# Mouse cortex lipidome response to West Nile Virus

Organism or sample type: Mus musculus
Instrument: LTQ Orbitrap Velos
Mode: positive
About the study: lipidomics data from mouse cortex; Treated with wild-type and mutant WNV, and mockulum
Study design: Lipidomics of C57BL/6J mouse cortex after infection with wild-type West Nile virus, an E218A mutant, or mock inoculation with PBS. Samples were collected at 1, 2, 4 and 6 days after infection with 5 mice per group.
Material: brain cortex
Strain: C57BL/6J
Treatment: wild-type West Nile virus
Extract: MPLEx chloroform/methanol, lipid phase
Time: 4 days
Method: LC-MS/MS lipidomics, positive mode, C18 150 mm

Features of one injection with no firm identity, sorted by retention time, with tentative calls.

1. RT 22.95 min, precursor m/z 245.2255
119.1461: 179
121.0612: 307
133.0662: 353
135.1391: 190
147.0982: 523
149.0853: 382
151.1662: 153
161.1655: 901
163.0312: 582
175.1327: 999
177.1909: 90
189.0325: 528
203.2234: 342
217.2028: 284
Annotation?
Composition C18H29+; not identified further. This scan alone may not settle the call. Some main peaks are unassigned, so the spectrum may be mixed.

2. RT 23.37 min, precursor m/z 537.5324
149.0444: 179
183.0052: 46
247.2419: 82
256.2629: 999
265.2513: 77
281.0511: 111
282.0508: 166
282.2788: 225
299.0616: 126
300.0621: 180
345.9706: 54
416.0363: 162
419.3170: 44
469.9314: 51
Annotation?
Ranked ion formulas (unconfirmed): C34H69N2O2+ 0.12. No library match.

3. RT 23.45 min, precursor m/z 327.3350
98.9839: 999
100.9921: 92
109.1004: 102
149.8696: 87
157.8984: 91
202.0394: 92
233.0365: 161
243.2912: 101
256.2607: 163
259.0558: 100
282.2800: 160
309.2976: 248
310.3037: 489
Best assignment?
Composition C20H43N2O+; not identified further. This scan alone may not settle the call.

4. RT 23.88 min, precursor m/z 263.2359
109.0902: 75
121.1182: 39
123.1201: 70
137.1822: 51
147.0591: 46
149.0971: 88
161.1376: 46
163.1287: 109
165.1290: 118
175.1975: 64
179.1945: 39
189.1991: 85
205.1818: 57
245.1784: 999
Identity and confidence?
Composition C18H31O+; not identified further. This scan alone may not settle the call. Some main peaks are unassigned, so the spectrum may be mixed.

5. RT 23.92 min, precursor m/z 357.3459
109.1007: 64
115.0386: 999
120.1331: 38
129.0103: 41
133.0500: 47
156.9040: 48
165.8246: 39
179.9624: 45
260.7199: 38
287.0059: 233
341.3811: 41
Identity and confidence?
Small ions: 115.0386 C5H7O3+, 109.1007 C8H13+. No confident formula. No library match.

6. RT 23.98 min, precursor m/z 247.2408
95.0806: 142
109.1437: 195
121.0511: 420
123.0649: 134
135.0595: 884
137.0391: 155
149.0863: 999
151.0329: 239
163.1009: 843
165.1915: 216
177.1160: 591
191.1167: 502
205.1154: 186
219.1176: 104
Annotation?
Composition C18H31+; not identified further. This scan alone may not settle the call. Some main peaks are unassigned, so the spectrum may be mixed.

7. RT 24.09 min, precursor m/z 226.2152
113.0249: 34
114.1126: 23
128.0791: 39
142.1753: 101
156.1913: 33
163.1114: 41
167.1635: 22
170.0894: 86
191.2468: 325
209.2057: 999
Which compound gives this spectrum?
Composition C14H28NO+; not identified further. This scan alone may not settle the call. Some main peaks are unassigned, so the spectrum may be mixed.

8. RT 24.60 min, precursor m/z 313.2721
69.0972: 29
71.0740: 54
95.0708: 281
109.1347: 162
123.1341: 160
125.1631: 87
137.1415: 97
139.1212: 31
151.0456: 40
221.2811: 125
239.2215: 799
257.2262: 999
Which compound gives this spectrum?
Tentative composition C19H37O3+.

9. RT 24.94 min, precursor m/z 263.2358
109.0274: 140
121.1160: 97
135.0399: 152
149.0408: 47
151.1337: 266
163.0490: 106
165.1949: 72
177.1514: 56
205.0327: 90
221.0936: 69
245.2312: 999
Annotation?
Composition C18H31O+; not identified further. This scan alone may not settle the call. Some main peaks are unassigned, so the spectrum may be mixed.

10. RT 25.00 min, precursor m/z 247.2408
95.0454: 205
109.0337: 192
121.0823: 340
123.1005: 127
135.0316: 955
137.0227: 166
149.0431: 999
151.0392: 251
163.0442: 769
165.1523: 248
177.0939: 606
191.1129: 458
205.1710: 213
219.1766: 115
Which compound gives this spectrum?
Composition C18H31+; not identified further. This scan alone may not settle the call. Some main peaks are unassigned, so the spectrum may be mixed.

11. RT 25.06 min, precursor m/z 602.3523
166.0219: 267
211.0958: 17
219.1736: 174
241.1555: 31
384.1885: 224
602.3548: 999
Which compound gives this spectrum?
Likely Cn1c(=O)n(Cc2cc(C(C)(C)C)c(O)c(C(C)(C)C)c2)c(=O)n(Cc2cc(C(C)(C)C)c(O)c(C(C)(C)C)c2)c1=O (C34H49N3O5, [M+Na]+). Likely class: Benzene and substituted derivatives.
Chance of each structure for C34H49N3O5 [M+Na]+: Cn1c(=O)n(Cc2cc(C(C)(C)C)c(O)c(C(C)(C)C)c2)c(=O)n(Cc2cc(C(C)(C)C)c(O)c(C(C)(C)C)c2)c1=O: 0.77 | other: 0.23
Peak assignments: m/z 166.0219 C4H5N3NaO3+ | m/z 211.0958 C11H15O4+ | m/z 219.1736 C15H23O+ (piece *Cc1cc(C(C)(C)C)c(O)c(C(C)(C)C)c1) | m/z 241.1555 C15H22NaO+ | m/z 384.1885 C19H27N3NaO4+ | m/z 602.3548 C34H49N3NaO5+ (precursor)

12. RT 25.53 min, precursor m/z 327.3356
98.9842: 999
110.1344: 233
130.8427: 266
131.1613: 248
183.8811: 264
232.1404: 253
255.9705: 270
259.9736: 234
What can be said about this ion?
Composition C20H43N2O+; not identified further. This scan alone may not settle the call.

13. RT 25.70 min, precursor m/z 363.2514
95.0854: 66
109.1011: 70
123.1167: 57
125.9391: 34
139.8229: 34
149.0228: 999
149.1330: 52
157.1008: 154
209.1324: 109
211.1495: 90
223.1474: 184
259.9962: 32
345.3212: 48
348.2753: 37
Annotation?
C22H35O4+; most likely C22H34O4 as [M+H]+. No structure assigned. This scan alone may not settle the call.
Peak assignments: m/z 95.0854 C7H11+ | m/z 109.1011 C8H13+ | m/z 123.1167 C9H15+ | m/z 149.0228 C8H5O3+ | m/z 149.1330 C11H17+ | m/z 157.1008 C12H13+

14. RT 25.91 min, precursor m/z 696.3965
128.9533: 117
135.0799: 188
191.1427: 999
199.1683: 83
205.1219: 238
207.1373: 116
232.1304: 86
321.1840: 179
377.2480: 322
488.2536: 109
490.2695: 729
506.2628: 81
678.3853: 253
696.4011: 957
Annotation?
Ranked ion formulas (unconfirmed): C33H64NO10P2+ 0.64; C42H54N3O6+ 0.32. The first would be C33H63NO10P2 as [M+H]+. If C33H64NO10P2+: peaks explained: 678.3853 C33H62NO9P2+, 506.2628 C20H46NO9P2+, 490.2695 C20H46NO8P2+, 488.2536 C20H44NO8P2+, 377.2480 C26H33O2+, 321.1840 C22H25O2+, 207.1373 C13H19O2+, 205.1219 C13H17O2+, 199.1683 C12H23O2+, 191.1427 C13H19O+, 135.0799 C9H11O+. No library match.

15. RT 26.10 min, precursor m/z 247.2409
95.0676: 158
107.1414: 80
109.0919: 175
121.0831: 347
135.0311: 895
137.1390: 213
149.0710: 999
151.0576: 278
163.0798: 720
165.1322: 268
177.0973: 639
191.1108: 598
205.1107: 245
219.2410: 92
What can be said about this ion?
Composition C18H31+; not identified further. This scan alone may not settle the call. Some main peaks are unassigned, so the spectrum may be mixed.

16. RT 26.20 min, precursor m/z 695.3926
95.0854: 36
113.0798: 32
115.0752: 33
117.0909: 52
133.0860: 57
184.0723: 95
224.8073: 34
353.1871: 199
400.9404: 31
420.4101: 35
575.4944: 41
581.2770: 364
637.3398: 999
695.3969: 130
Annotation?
Small ions: 133.0860 C6H13O3+, 117.0909 C6H13O2+. No confident formula. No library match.

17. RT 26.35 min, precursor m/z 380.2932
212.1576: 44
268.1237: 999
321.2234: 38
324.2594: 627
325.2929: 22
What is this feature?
Composition C26H38NO+; not identified further. This scan alone may not settle the call. Some main peaks are unassigned, so the spectrum may be mixed.

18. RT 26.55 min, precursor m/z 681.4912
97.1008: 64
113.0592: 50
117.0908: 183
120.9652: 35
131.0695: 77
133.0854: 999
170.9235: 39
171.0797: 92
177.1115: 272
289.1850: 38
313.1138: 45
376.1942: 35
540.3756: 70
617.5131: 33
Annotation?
Small ions: 117.0908 C6H13O2+, 97.1008 C7H13+. No confident formula. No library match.

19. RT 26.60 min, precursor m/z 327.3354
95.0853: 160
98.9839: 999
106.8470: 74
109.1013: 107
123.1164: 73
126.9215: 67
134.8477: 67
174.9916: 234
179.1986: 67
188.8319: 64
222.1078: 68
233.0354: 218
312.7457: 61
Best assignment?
Tentative composition C20H43N2O+. This spectrum alone may not be enough to confirm it.

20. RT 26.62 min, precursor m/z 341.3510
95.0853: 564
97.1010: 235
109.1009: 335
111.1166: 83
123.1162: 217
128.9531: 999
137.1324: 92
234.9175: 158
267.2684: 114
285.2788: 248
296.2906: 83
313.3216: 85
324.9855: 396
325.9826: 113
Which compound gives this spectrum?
Tentative composition C21H45N2O+. This spectrum alone may not be enough to confirm it.

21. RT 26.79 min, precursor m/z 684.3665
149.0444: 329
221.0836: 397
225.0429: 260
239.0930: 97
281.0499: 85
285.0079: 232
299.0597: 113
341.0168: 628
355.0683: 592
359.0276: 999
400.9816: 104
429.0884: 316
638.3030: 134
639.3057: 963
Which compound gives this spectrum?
Likely siloxane background ion.

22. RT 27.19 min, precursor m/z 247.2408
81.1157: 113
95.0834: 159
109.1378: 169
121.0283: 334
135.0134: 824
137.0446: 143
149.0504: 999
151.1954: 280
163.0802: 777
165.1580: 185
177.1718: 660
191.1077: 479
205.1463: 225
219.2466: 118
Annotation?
Composition C18H31+; not identified further. This scan alone may not settle the call. Some main peaks are unassigned, so the spectrum may be mixed.

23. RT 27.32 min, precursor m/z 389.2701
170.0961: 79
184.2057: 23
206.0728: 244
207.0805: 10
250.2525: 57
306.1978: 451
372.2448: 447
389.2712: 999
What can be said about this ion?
Neutral losses: NH3 to 372.2448. Small ions: 170.0961 C12H12N+. Ranked ion formulas (unconfirmed): C24H38ClN2+ 0.46. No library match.

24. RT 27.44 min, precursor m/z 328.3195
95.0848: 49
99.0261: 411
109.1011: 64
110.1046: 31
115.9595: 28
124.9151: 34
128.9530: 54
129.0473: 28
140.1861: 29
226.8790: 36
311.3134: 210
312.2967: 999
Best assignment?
Tentative composition C20H42NO2+. Some main peaks are unassigned, so the spectrum may be mixed.

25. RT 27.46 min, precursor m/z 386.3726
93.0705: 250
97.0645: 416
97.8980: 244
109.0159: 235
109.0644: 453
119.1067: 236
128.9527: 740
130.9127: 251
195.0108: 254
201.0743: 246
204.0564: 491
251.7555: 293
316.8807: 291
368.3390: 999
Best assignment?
Small ions: 119.1067 C6H15O2+, 97.0645 C6H9O+. No confident formula. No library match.

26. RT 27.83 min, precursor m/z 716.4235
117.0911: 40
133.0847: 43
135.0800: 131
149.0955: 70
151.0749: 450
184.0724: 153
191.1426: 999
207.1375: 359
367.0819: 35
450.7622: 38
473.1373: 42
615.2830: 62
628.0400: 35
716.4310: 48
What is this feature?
Tentative composition C42H58N3O7+.
Chance of each structure for C42H57N3O7 [M+H]+: Cc1cc(C(C)(C)C)c(O)c(C)c1Cn1c(=O)n(Cc2c(C)cc(C(C)(C)C)c(O)c2C)c(=O)n(Cc2c(C)c(O)c(C(C)(C)C)c(O)c2C)c1=O (in silico): 0.16 | other: 0.84
Peak assignments: m/z 135.0800 C9H11O+ | m/z 149.0955 C10H13O+ | m/z 151.0749 C9H11O2+ | m/z 184.0724 C9H12O4+• | m/z 191.1426 C13H19O+ | m/z 207.1375 C13H19O2+ | m/z 716.4310 C42H58N3O7+ (precursor)

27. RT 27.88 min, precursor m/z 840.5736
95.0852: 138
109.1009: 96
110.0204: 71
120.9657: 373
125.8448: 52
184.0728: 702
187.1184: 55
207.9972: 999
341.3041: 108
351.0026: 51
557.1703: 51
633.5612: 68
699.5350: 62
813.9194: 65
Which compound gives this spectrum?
Small ions: 109.1009 C8H13+, 95.0852 C7H11+. No confident formula. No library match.

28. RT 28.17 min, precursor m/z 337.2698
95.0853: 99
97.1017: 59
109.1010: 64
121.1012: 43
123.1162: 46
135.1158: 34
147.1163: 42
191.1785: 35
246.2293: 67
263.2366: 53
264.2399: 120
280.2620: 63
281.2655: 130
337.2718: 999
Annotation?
Tentative composition C19H38NaO3+. This ion alone may not settle the call.
Peak assignments: m/z 95.0853 C7H11+ | m/z 97.1017 C7H13+ | m/z 109.1010 C8H13+ | m/z 121.1012 C9H13+ | m/z 123.1162 C9H15+ | m/z 135.1158 C10H15+ | m/z 147.1163 C11H15+ (C8H23NaO3 lost) | m/z 263.2366 C18H31O+ (CH7NaO2 lost) | m/z 337.2718 C19H38NaO3+ (precursor)

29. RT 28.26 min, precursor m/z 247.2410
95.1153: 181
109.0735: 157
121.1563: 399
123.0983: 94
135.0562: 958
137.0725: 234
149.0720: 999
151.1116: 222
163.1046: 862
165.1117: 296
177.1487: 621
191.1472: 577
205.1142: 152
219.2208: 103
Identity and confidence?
Composition C18H31+; not identified further. This scan alone may not settle the call. Some main peaks are unassigned, so the spectrum may be mixed.
